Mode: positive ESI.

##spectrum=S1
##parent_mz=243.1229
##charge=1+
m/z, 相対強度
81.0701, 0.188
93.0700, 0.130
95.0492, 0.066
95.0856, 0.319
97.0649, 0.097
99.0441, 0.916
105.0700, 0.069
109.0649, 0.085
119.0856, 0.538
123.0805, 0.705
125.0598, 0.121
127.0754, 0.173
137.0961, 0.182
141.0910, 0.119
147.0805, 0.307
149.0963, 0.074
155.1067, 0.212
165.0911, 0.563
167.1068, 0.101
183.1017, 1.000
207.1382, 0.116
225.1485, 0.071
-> C12H19O5+; most likely C12H18O5 as [M+H]+. No structure assigned. Retention 298 s.
Fragment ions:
- 81.0701: C6H9+
- 93.0700: C7H9+
- 95.0492: C6H7O+
- 95.0856: C7H11+
- 97.0649: C6H9O+
- 99.0441: C5H7O2+
- 105.0700: C8H9+
- 109.0649: C7H9O+
- 119.0856: C9H11+
- 125.0598: C7H9O2+
- 127.0754: C7H11O2+
- 137.0961: C9H13O+
- 141.0910: C8H13O2+
- 147.0805: C10H11O+ (C2H8O4 lost)
- 155.1067: C9H15O2+ (C3H4O3 lost)
- 165.0911: C10H13O2+ (C2H6O3 lost)
- 167.1068: C10H15O2+ (C2H4O3 lost)
- 183.1017: C10H15O3+ (C2H4O2 lost)

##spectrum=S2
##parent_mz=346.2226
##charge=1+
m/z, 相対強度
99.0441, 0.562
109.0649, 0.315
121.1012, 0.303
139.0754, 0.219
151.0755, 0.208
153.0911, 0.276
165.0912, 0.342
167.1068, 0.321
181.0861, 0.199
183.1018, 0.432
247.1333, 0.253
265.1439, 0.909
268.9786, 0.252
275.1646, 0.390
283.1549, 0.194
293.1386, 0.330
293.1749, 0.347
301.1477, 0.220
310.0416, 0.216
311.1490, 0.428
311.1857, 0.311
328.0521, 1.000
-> C17H32NO6+; most likely C17H28O6 as [M+NH4]+. No structure assigned. Retention 291 s.
Fragment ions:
- 99.0441: C5H7O2+
- 109.0649: C7H9O+
- 139.0754: C8H11O2+
- 151.0755: C9H11O2+
- 153.0911: C9H13O2+
- 165.0912: C10H13O2+
- 167.1068: C10H15O2+
- 181.0861: C10H13O3+
- 183.1018: C10H15O3+
- 247.1333: C15H19O3+ (C2H13NO3 lost)
- 265.1439: C15H21O4+ (C2H11NO2 lost)
- 275.1646: C17H23O3+ (H9NO3 lost)
- 283.1549: C15H23O5+ (C2H9NO lost)
- 293.1749: C17H25O4+ (2 H2O + NH3 lost)
- 311.1857: C17H27O5+ (H2O + NH3 lost)

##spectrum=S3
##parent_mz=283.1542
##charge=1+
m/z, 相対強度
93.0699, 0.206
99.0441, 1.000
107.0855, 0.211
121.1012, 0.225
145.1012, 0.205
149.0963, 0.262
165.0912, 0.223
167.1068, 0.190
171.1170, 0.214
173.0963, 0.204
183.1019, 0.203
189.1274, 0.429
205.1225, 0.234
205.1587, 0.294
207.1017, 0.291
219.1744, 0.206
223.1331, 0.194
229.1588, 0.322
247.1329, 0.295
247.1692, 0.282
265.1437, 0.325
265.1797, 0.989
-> C15H23O5+; most likely C15H22O5 as [M+H]+. No structure assigned. Retention 313 s.
Fragment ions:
- 93.0699: C7H9+
- 99.0441: C5H7O2+
- 107.0855: C8H11+
- 145.1012: C11H13+
- 165.0912: C10H13O2+
- 167.1068: C10H15O2+
- 171.1170: C13H15+
- 173.0963: C12H13O+
- 183.1019: C10H15O3+
- 189.1274: C13H17O+ (C2H6O4 lost)
- 205.1225: C13H17O2+ (C2H6O3 lost)
- 205.1587: C14H21O+ (CH2O4 lost)
- 207.1017: C12H15O3+ (C3H8O2 lost)
- 223.1331: C13H19O3+ (C2H4O2 lost)
- 247.1329: C15H19O3+ (2 H2O lost)
- 265.1437: C15H21O4+ (H2O lost)

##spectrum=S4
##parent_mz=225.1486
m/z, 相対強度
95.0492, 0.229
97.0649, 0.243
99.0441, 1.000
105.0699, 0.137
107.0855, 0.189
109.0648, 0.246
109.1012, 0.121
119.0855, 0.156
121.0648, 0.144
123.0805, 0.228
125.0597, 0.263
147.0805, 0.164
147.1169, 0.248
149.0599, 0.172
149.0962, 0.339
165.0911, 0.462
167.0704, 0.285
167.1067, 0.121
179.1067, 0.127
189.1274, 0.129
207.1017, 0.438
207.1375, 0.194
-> C13H21O3+; most likely C13H20O3 as [M+H]+. No structure assigned. Retention 258 s.
Fragment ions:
- 95.0492: C6H7O+
- 97.0649: C6H9O+
- 99.0441: C5H7O2+
- 105.0699: C8H9+
- 107.0855: C8H11+
- 109.0648: C7H9O+
- 109.1012: C8H13+
- 119.0855: C9H11+
- 121.0648: C8H9O+
- 125.0597: C7H9O2+
- 147.0805: C10H11O+ (C3H10O2 lost)
- 147.1169: C11H15+ (C2H6O3 lost)
- 165.0911: C10H13O2+ (C3H8O lost)
- 167.0704: C9H11O3+ (C4H10 lost)
- 167.1067: C10H15O2+ (C3H6O lost)
- 179.1067: C11H15O2+ (C2H6O lost)
- 189.1274: C13H17O+ (2 H2O lost)
- 207.1375: C13H19O2+ (H2O lost)

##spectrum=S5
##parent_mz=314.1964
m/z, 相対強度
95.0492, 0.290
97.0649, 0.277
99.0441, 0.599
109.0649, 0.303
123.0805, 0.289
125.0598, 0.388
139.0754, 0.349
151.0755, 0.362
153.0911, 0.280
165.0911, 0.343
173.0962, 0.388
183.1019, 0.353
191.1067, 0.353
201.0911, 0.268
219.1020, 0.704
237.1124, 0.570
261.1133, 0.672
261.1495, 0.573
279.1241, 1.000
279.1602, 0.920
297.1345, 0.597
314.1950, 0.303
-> C16H28NO5+; most likely C16H24O5 as [M+NH4]+. No structure assigned. Retention 340 s.
Fragment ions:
- 95.0492: C6H7O+
- 97.0649: C6H9O+
- 99.0441: C5H7O2+
- 109.0649: C7H9O+
- 125.0598: C7H9O2+
- 139.0754: C8H11O2+
- 151.0755: C9H11O2+
- 153.0911: C9H13O2+
- 165.0911: C10H13O2+
- 183.1019: C10H15O3+
- 201.0911: C13H13O2+
- 219.1020: C13H15O3+ (C3H13NO2 lost)
- 237.1124: C13H17O4+ (C3H11NO lost)
- 261.1495: C16H21O3+ (2 H2O + NH3 lost)
- 279.1602: C16H23O4+ (H2O + NH3 lost)
- 314.1950: precursor

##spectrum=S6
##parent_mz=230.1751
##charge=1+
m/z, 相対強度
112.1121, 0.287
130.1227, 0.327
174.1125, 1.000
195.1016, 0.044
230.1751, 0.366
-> Likely Icaridin, CCC(C)OC(=O)N1CCCCC1CCO (C12H23NO3, [M+H]+). Likely class: Piperidines. Retention 278 s.
Fragment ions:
- 112.1121: C7H14N+
- 130.1227: C7H16NO+ (piece *N1CCCCC1CCO)
- 174.1125: C8H16NO3+ (piece *OC(=O)N1CCCCC1CCO)
- 230.1751: precursor
Structure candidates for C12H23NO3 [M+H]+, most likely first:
- Icaridin, CCC(C)OC(=O)N1CCCCC1CCO: 81%
- something else: 19%

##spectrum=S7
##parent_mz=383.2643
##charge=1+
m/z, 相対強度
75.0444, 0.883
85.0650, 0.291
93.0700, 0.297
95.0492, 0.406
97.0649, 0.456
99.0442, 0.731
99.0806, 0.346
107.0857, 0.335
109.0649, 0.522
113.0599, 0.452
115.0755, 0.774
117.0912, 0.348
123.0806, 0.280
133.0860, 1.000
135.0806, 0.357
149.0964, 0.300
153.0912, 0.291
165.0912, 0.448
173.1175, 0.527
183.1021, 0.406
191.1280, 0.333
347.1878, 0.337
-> C18H39O8+; most likely C18H38O8 as [M+H]+. No structure assigned. This scan alone may not settle the call. Retention 318 s.
Fragment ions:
- 75.0444: C3H7O2+
- 85.0650: C5H9O+
- 93.0700: C7H9+
- 95.0492: C6H7O+
- 97.0649: C6H9O+
- 99.0442: C5H7O2+
- 99.0806: C6H11O+
- 107.0857: C8H11+
- 109.0649: C7H9O+
- 113.0599: C6H9O2+
- 115.0755: C6H11O2+
- 117.0912: C6H13O2+
- 153.0912: C9H13O2+
- 165.0912: C10H13O2+
- 173.1175: C9H17O3+
- 183.1021: C10H15O3+
- 191.1280: C9H19O4+

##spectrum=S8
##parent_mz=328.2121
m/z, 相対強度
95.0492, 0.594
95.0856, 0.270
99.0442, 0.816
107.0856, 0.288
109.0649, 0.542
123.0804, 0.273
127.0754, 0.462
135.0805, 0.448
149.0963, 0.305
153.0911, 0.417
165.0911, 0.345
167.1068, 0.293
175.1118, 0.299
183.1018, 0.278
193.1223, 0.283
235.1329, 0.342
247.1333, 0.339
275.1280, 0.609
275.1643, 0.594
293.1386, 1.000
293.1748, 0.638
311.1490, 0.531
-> C17H30NO5+; most likely C17H26O5 as [M+NH4]+. No structure assigned. Retention 317 s.
Fragment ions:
- 95.0492: C6H7O+
- 95.0856: C7H11+
- 99.0442: C5H7O2+
- 107.0856: C8H11+
- 109.0649: C7H9O+
- 127.0754: C7H11O2+
- 153.0911: C9H13O2+
- 165.0911: C10H13O2+
- 167.1068: C10H15O2+
- 175.1118: C12H15O+
- 183.1018: C10H15O3+
- 193.1223: C12H17O2+
- 235.1329: C14H19O3+ (C3H11NO2 lost)
- 247.1333: C15H19O3+ (C2H11NO2 lost)
- 275.1643: C17H23O3+ (2 H2O + NH3 lost)
- 293.1748: C17H25O4+ (H2O + NH3 lost)

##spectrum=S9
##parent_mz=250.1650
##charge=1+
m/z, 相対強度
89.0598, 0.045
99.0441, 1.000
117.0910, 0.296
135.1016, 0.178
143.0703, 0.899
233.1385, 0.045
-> [M+NH4]+ of C11H20O5; best candidate, uncertain: 2-(2-ethoxyethoxy)ethyl 4-oxopentanoate, CCOCCOCCOC(=O)CCC(C)=O. Retention 300 s.
Fragment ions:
- 89.0598: C4H9O2+
- 99.0441: C5H7O2+
- 117.0910: C6H13O2+
- 135.1016: C6H15O3+
- 233.1385: C11H21O5+ (NH3 lost)
Structure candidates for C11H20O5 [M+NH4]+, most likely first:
- 2-(2-ethoxyethoxy)ethyl 4-oxopentanoate, CCOCCOCCOC(=O)CCC(C)=O: 63%
- something else: 37%

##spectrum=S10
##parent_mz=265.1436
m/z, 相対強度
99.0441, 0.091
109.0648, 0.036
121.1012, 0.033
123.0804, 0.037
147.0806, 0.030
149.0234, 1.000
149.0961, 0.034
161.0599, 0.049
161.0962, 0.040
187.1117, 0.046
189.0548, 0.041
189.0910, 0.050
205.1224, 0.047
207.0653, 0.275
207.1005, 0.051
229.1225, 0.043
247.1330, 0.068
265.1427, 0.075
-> Best ion formula, uncertain: C15H21O4+. This scan alone may not settle the call. Retention 324 s.
Fragment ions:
- 99.0441: C5H7O2+
- 149.0234: C8H5O3+
- 161.0599: C10H9O2+
- 187.1117: C13H15O+ (C2H6O3 lost)
- 189.0910: C12H13O2+ (C3H8O2 lost)
- 205.1224: C13H17O2+ (C2H4O2 lost)
- 207.0653: C11H11O4+ (C4H10 lost)
- 229.1225: C15H17O2+ (2 H2O lost)
- 247.1330: C15H19O3+ (H2O lost)
- 265.1427: precursor

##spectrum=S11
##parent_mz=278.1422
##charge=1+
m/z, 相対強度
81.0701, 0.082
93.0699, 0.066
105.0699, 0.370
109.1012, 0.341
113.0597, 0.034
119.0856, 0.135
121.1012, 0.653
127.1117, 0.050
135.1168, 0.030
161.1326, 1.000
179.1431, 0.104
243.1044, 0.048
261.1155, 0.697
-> C12H24NO4S+; most likely C12H20O4S as [M+NH4]+. No structure assigned. Retention 339 s.
Fragment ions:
- 81.0701: C6H9+
- 93.0699: C7H9+
- 105.0699: C8H9+
- 109.1012: C8H13+
- 119.0856: C9H11+
- 127.1117: C8H15O+
- 179.1431: C12H19O+ (H5NO3S lost)
- 243.1044: C12H19O3S+ (H2O + NH3 lost)
- 261.1155: C12H21O4S+ (NH3 lost)

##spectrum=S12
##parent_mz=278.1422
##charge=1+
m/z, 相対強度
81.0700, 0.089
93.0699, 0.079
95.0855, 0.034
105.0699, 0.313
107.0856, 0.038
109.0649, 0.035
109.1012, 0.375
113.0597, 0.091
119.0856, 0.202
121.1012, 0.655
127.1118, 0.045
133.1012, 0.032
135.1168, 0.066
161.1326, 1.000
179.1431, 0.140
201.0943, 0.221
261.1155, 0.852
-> C12H24NO4S+; most likely C12H20O4S as [M+NH4]+. No structure assigned. Retention 321 s.
Fragment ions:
- 81.0700: C6H9+
- 93.0699: C7H9+
- 105.0699: C8H9+
- 109.1012: C8H13+
- 113.0597: C6H9O2+
- 119.0856: C9H11+
- 127.1118: C8H15O+
- 135.1168: C10H15+
- 179.1431: C12H19O+ (H5NO3S lost)
- 201.0943: C10H17O2S+ (C2H7NO2 lost)
- 261.1155: C12H21O4S+ (NH3 lost)

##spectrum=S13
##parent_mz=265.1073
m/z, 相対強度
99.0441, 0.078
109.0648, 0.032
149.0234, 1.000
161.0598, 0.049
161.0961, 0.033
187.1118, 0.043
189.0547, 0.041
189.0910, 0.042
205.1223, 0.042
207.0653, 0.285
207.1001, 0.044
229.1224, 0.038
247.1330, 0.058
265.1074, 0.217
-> C14H17O5+; most likely C14H16O5 as [M+H]+. No structure assigned. Retention 324 s.
Fragment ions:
- 99.0441: C5H7O2+
- 149.0234: C8H5O3+
- 161.0598: C10H9O2+
- 187.1118: C13H15O+ (CH2O4 lost)
- 189.0547: C11H9O3+ (C3H8O2 lost)
- 189.0910: C12H13O2+ (C2H4O3 lost)
- 207.0653: C11H11O4+ (C3H6O lost)
- 265.1074: precursor

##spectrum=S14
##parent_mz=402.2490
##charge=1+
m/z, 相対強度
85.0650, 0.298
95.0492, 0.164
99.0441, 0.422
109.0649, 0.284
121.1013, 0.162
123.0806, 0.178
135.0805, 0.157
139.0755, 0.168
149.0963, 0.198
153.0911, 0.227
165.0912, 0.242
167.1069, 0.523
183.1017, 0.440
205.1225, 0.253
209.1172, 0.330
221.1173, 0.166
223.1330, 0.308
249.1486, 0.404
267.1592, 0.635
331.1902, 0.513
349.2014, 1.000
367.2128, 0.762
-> C20H36NO7+; most likely C20H32O7 as [M+NH4]+. No structure assigned. Retention 342 s.
Fragment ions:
- 85.0650: C5H9O+
- 95.0492: C6H7O+
- 99.0441: C5H7O2+
- 109.0649: C7H9O+
- 139.0755: C8H11O2+
- 153.0911: C9H13O2+
- 165.0912: C10H13O2+
- 167.1069: C10H15O2+
- 183.1017: C10H15O3+
- 205.1225: C13H17O2+
- 209.1172: C12H17O3+
- 221.1173: C13H17O3+
- 223.1330: C13H19O3+
- 267.1592: C15H23O4+
- 331.1902: C20H27O4+ (H9NO3 lost)
- 349.2014: C20H29O5+ (2 H2O + NH3 lost)
- 367.2128: C20H31O6+ (H2O + NH3 lost)

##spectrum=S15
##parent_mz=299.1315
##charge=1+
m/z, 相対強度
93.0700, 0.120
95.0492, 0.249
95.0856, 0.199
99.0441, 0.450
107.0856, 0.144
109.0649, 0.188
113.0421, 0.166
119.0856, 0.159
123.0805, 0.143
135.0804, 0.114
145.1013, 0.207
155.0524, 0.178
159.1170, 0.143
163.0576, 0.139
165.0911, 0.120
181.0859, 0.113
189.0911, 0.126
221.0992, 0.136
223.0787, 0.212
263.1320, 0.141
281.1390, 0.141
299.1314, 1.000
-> Best ion formula, uncertain: C15H23O4S+. Retention 252 s.
Fragment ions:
- 93.0700: C7H9+
- 95.0492: C6H7O+
- 95.0856: C7H11+
- 99.0441: C5H7O2+
- 107.0856: C8H11+
- 109.0649: C7H9O+
- 113.0421: C6H9S+
- 119.0856: C9H11+
- 145.1013: C11H13+
- 155.0524: C8H11OS+
- 159.1170: C12H15+
- 163.0576: C10H11S+
- 165.0911: C10H13O2+
- 181.0859: C10H13O3+
- 189.0911: C12H13O2+
- 221.0992: C13H17OS+ (C2H6O3 lost)
- 223.0787: C12H15O2S+ (C3H8O2 lost)
- 299.1314: precursor

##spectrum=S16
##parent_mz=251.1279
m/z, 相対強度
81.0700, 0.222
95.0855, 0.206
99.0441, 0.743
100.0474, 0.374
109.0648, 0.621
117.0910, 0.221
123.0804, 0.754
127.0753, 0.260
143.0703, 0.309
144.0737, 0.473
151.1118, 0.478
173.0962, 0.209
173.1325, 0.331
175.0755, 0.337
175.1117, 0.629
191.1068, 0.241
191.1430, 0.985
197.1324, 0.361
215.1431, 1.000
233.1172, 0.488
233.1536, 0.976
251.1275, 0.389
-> Composition C14H19O4+; not identified further. Retention 295 s.
Fragment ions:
- 81.0700: C6H9+
- 95.0855: C7H11+
- 99.0441: C5H7O2+
- 109.0648: C7H9O+
- 117.0910: C6H13O2+
- 127.0753: C7H11O2+
- 143.0703: C7H11O3+
- 151.1118: C10H15O+
- 173.0962: C12H13O+ (C2H6O3 lost)
- 173.1325: C13H17+ (CH2O4 lost)
- 175.0755: C11H11O2+ (C3H8O2 lost)
- 175.1117: C12H15O+ (C2H4O3 lost)
- 191.1068: C12H15O2+ (C2H4O2 lost)
- 233.1172: C14H17O3+ (H2O lost)
- 251.1275: precursor

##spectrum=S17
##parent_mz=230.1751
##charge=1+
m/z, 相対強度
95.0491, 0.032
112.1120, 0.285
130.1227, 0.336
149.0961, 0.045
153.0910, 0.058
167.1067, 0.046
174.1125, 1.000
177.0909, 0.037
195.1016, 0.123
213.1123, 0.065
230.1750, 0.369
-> Likely Icaridin, CCC(C)OC(=O)N1CCCCC1CCO (C12H23NO3, [M+H]+). Likely class: Piperidines. Retention 272 s.
Fragment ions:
- 112.1120: C7H14N+
- 130.1227: C7H16NO+ (piece *N1CCCCC1CCO)
- 153.0910: C9H13O2+ (C3H11NO lost)
- 167.1067: C10H15O2+ (C2H9NO lost)
- 174.1125: C8H16NO3+ (piece *OC(=O)N1CCCCC1CCO)
- 230.1750: precursor
Structure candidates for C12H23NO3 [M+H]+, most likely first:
- Icaridin, CCC(C)OC(=O)N1CCCCC1CCO: 81%
- something else: 19%

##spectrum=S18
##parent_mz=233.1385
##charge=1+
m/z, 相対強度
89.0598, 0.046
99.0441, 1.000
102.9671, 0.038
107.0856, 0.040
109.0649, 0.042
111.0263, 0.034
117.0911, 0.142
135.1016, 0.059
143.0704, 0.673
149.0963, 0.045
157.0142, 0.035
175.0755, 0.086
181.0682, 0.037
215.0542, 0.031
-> [M+H]+ of C11H20O5; best candidate, uncertain: 2-(2-ethoxyethoxy)ethyl 4-oxopentanoate, CCOCCOCCOC(=O)CCC(C)=O. Retention 301 s.
Fragment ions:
- 89.0598: C4H9O2+
- 99.0441: C5H7O2+
- 109.0649: C7H9O+
- 117.0911: C6H13O2+
- 135.1016: C6H15O3+ (C5H6O2 lost)
- 143.0704: C7H11O3+ (C4H10O2 lost)
Structure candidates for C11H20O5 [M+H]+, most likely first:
- 2-(2-ethoxyethoxy)ethyl 4-oxopentanoate, CCOCCOCCOC(=O)CCC(C)=O: 56%
- something else: 44%

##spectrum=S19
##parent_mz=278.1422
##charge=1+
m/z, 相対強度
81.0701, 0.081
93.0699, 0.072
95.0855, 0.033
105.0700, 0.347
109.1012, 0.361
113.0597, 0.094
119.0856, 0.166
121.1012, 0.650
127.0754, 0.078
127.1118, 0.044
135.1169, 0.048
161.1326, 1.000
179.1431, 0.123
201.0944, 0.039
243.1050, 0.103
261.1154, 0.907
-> C12H24NO4S+; most likely C12H20O4S as [M+NH4]+. No structure assigned. Retention 333 s.
Fragment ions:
- 81.0701: C6H9+
- 93.0699: C7H9+
- 105.0700: C8H9+
- 109.1012: C8H13+
- 113.0597: C6H9O2+
- 119.0856: C9H11+
- 127.0754: C7H11O2+
- 127.1118: C8H15O+
- 135.1169: C10H15+
- 179.1431: C12H19O+ (H5NO3S lost)
- 243.1050: C12H19O3S+ (H2O + NH3 lost)
- 261.1154: C12H21O4S+ (NH3 lost)

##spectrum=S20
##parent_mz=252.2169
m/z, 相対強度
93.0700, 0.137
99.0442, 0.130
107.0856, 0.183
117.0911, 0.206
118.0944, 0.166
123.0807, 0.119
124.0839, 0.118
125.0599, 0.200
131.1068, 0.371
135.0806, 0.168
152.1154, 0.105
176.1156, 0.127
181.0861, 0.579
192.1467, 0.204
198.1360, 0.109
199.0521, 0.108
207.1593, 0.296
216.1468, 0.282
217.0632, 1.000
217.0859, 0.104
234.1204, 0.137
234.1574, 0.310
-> C12H30NO4+; most likely C12H26O4 as [M+NH4]+. No structure assigned. Some main peaks are unassigned, so the spectrum may be mixed. Retention 288 s.

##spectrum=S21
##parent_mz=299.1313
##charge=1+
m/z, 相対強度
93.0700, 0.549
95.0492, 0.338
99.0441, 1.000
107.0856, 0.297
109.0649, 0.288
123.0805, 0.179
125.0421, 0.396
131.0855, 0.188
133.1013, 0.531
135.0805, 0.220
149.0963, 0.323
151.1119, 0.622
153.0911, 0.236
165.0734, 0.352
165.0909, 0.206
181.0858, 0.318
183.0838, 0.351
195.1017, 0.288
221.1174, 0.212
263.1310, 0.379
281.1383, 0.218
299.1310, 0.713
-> Best ion formula, uncertain: C15H23O4S+. Retention 284 s.
Fragment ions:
- 93.0700: C7H9+
- 95.0492: C6H7O+
- 99.0441: C5H7O2+
- 107.0856: C8H11+
- 109.0649: C7H9O+
- 125.0421: C7H9S+
- 131.0855: C10H11+
- 151.1119: C10H15O+
- 153.0911: C9H13O2+
- 165.0734: C10H13S+
- 165.0909: C10H13O2+
- 181.0858: C10H13O3+
- 183.0838: C10H15OS+
- 195.1017: C11H15O3+
- 221.1174: C13H17O3+ (C2H6OS lost)
- 299.1310: precursor

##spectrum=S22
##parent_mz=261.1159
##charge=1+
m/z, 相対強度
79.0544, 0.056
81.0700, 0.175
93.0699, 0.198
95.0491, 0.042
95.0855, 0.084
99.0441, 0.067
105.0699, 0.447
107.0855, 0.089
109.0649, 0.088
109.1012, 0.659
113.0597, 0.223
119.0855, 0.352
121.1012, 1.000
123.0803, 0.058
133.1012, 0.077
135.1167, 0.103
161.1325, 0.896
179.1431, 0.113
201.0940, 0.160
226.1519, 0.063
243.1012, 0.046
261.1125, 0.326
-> C12H21O4S+; most likely C12H20O4S as [M+H]+. No structure assigned. Retention 324 s.
Fragment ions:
- 79.0544: C6H7+
- 81.0700: C6H9+
- 93.0699: C7H9+
- 95.0491: C6H7O+
- 95.0855: C7H11+
- 99.0441: C5H7O2+
- 105.0699: C8H9+
- 107.0855: C8H11+
- 109.0649: C7H9O+
- 109.1012: C8H13+
- 113.0597: C6H9O2+
- 119.0855: C9H11+
- 135.1167: C10H15+
- 161.1325: C12H17+ (H4O4S lost)
- 179.1431: C12H19O+ (H2O3S lost)
- 201.0940: C10H17O2S+ (C2H4O2 lost)

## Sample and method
Source given for the study: environmental samples
MS platform: Q Exactive
Study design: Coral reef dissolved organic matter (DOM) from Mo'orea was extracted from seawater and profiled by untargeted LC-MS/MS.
Method: Q Exactive LC-MS/MS, PPL extract
Setting: coral reef, Mo'orea
Material: seawater DOM (PPL extract)
Study: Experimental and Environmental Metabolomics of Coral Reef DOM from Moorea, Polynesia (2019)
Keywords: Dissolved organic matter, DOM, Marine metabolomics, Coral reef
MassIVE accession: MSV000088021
